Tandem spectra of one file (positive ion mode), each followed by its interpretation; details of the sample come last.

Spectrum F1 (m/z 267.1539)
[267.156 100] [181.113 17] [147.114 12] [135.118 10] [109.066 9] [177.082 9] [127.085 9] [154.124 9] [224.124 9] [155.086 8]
Low-mass fragments fit 154.124 C9H16NO+, 135.118 C10H15+. No confident formula. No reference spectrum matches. RT 3.6 min.

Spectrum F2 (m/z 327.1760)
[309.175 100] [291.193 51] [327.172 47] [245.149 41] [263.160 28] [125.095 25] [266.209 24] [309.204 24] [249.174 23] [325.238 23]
Neutral losses: CH2O2 + H2O to 263.160. No confident formula. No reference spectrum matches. RT 4.0 min.

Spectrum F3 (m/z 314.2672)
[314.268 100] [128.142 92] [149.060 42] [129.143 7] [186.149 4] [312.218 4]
Composition C18H36NO3+; not identified further. This scan alone may not settle the call. RT 4.2 min.
Peaks:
128.142: C8H18N+
186.149: C10H20NO2+
314.268: C18H36NO3+ precursor

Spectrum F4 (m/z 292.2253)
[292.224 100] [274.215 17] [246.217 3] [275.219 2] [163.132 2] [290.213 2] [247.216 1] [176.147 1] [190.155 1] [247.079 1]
Likely formula C18H29NO2 ([M+H]+, ion C18H30NO2+). This scan alone may not settle the call. RT 3.7 min.
Peaks:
274.215: C18H28NO+ (H2O lost)
292.224: C18H30NO2+ precursor

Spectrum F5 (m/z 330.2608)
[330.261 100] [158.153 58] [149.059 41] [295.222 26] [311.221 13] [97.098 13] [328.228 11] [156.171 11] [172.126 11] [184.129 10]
Best ion formula, uncertain: C18H36NO4+. This scan alone may not settle the call. RT 4.0 min.

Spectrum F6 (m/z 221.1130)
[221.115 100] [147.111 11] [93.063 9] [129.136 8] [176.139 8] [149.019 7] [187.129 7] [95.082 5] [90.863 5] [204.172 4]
Best ion formula, uncertain: C11H18NaO3+. This ion alone may not settle the call. RT 3.7 min.

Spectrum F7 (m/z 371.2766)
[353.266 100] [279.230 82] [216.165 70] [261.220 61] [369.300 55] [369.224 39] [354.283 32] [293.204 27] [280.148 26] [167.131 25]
Neutral losses: H2O to 353.266. Ranked ion formulas (unconfirmed): C22H35N4O+ 0.29. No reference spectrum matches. RT 4.6 min.

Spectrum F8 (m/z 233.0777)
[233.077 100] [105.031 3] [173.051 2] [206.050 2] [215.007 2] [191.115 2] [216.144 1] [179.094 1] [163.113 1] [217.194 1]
Composition C11H14NaO4+; not identified further. This ion alone may not settle the call. RT 4.4 min.

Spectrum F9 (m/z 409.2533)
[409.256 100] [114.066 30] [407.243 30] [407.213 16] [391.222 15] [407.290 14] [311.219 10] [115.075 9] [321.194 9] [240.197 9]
No confident formula. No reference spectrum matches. RT 4.7 min.

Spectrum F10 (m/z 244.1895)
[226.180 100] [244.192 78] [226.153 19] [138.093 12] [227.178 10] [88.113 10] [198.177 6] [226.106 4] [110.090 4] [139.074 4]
Best ion formula, uncertain: C13H26NO3+. RT 3.8 min.
Peaks:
88.113: C5H14N+
226.180: C13H24NO2+ (H2O lost)
244.192: C13H26NO3+ precursor

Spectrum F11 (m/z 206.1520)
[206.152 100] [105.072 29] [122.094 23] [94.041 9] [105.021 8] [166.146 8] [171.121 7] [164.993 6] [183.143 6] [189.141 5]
Best ion formula, uncertain: C13H20NO+. RT 4.3 min.

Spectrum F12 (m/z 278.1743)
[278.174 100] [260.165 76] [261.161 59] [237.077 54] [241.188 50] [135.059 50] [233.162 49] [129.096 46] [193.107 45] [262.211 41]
Best ion formula, uncertain: C16H24NO3+. RT 3.9 min.

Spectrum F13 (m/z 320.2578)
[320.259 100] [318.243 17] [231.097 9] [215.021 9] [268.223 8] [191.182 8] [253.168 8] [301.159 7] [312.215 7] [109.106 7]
Best ion formula, uncertain: C20H34NO2+. RT 4.6 min.

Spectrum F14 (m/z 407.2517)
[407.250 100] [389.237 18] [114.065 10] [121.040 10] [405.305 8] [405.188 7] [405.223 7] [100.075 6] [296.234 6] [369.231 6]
No confident formula. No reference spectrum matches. RT 4.6 min.

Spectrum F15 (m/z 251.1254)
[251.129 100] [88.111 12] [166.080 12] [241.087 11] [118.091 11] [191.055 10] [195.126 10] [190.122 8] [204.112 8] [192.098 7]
Low-mass fragments fit 88.111 C5H14N+. No confident formula. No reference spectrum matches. RT 3.8 min.

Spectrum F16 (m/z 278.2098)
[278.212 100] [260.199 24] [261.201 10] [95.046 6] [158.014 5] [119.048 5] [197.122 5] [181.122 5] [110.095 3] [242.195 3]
Likely formula C17H27NO2 ([M+H]+, ion C17H28NO2+). RT 3.6 min.

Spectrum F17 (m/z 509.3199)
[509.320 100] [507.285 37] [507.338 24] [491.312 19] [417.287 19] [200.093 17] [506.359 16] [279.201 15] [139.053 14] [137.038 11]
Neutral losses: H2O to 491.312. No confident formula. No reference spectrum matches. RT 4.6 min.

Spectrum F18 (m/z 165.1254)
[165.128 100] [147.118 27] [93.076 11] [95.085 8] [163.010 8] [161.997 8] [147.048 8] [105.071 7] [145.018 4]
Likely formula C11H16O ([M+H]+, ion C11H17O+). RT 3.8 min.
Chance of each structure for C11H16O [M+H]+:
1-phenylpentan-1-ol, CCCCC(O)c1ccccc1, p=33%
7-methyl-8-oxatricyclo[5.4.0.02,9]undec-3-ene, CC12CCC=CC3C(CCC31)O2, p=4%
8a-methyl-2,3,4,6,7,8-hexahydronaphthalen-1-one, CC12CCCC=C1CCCC2=O, p=4%
other, p=59%
Peaks:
95.085: C7H11+ (C4H6O lost)
105.071: C8H9+ (C3H8O lost)
147.118: C11H15+ (H2O lost)
165.128: C11H17O+ precursor

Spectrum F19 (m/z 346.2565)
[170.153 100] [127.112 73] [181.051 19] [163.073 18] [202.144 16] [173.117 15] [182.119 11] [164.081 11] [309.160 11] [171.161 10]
Best ion formula, uncertain: C18H36NO5+. RT 4.2 min.
Peaks:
127.112: C8H15O+
170.153: C10H20NO+
173.117: C9H17O3+
182.119: C10H16NO2+
202.144: C10H20NO3+

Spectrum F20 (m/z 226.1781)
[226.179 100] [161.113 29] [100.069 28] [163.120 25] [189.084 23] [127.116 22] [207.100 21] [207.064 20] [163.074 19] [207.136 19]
Best ion formula, uncertain: C13H24NO2+. This ion alone may not settle the call. RT 3.8 min.

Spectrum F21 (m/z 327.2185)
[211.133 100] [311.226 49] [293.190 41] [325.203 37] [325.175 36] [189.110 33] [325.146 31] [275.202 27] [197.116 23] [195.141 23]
Best ion formula, uncertain: C18H31O5+. This scan alone may not settle the call. Much of the strong signal is not assigned to this ion. RT 4.4 min.

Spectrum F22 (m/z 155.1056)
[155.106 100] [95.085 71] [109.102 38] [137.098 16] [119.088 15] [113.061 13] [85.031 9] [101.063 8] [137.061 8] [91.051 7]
Likely formula C9H14O2 ([M+H]+, ion C9H15O2+). Class: Lactones. This scan alone may not settle the call. RT 3.7 min.
Chance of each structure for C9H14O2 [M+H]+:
5-pent-1-enyloxolan-2-one, CCCC=CC1CCC(=O)O1, p=14%
5-(3-methylbut-1-enyl)oxolan-2-one, CC(C)C=CC1CCC(=O)O1, p=3%
other, p=83%
Peaks:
95.085: C7H11+ (C2H4O2 lost)
109.102: C8H13+ (CH2O2 lost)
113.061: C6H9O2+ (C3H6 lost)
155.106: C9H15O2+ precursor

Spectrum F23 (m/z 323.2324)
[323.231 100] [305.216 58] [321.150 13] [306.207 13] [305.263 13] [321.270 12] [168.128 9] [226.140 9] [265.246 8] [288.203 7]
Neutral losses: NH3 to 306.207. No confident formula. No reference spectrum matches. RT 4.6 min.

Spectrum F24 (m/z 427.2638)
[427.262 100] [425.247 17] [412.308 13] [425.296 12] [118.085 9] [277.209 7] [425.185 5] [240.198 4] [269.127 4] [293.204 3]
Low-mass fragments fit 118.085 C5H12NO2+. No confident formula. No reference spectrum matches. RT 4.0 min.

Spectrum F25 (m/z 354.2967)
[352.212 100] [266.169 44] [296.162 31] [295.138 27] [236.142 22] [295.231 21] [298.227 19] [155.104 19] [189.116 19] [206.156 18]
No confident formula. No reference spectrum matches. RT 4.3 min.

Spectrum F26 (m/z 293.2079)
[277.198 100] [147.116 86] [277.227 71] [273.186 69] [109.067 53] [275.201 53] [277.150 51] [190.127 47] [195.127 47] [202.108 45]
Composition C18H29O3+; not identified further. This scan alone may not settle the call. Much of the strong signal is not assigned to this ion. RT 4.3 min.

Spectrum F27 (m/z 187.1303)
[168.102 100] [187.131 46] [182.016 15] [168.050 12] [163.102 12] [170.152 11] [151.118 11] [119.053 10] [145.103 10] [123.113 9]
Best ion formula, uncertain: C10H19O3+. This scan alone may not settle the call. Much of the strong signal is not assigned to this ion. RT 3.6 min.

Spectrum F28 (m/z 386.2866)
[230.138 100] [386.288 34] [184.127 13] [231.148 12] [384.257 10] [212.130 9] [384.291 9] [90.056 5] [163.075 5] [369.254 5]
Low-mass fragments fit 90.056 C3H8NO2+. Ranked ion formulas (unconfirmed): C21H40NO5+ 0.15. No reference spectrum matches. RT 4.4 min.

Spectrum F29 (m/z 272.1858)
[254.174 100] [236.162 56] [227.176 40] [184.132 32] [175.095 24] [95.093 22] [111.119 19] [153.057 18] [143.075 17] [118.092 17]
Best ion formula, uncertain: C14H26NO4+. RT 4.5 min.

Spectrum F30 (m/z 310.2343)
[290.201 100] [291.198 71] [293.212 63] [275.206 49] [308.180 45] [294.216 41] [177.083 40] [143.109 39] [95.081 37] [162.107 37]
No confident formula. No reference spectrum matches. RT 3.7 min.

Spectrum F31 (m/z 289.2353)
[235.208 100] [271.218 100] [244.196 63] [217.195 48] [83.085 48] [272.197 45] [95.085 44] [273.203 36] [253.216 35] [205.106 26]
Best ion formula, uncertain: C16H33O4+. Much of the strong signal is not assigned to this ion. RT 4.4 min.

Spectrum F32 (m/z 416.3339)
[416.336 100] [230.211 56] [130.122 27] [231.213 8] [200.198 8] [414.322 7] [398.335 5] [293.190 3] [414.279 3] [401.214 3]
Ranked ion formulas (unconfirmed): C23H46NO5+ 0.44. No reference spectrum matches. RT 4.2 min.

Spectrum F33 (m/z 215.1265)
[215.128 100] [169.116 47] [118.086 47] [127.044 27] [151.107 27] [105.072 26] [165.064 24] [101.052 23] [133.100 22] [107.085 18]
Composition C11H19O4+; not identified further. This scan alone may not settle the call. Much of the strong signal is not assigned to this ion. RT 3.8 min.

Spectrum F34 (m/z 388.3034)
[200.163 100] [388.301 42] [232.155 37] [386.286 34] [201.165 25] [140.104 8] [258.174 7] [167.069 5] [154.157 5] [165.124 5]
Ranked ion formulas (unconfirmed): C21H42NO5+ 0.87. Top candidate: [M+H]+ of C21H41NO5. If C21H42NO5+: fragment formulas: 232.155 C11H22NO4+, 200.163 C11H22NO2+, 167.069 C9H11O3+. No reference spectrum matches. RT 4.3 min.

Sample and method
Source given for the study: environmental samples
Mass spectrometer: maXis
Run details: treatment: cadaver decomposition; setting: semi-arid steppe facility; material: soil swab near human cadaver; method: reverse phase C18, positive ESI, maXis II
Data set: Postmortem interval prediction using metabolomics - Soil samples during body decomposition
